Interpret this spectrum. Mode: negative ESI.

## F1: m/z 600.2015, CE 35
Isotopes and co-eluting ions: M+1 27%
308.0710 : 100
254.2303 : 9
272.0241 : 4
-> Candidate ion formulas, none certain: C30H35NO10P-, score 0.32. RT 4021 s.

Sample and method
Listed for the study as a whole: Petroselinum crispum, blank sample
Acquired on: LTQ-FT (Thermo Fisher Scientific)
Sample metadata: cultivar: Paramount; tissue: root; organism: Petroselinum crispum; treatment: cultivation shelf grown, 34S labeled
Project: LC-MS analysis of parsley
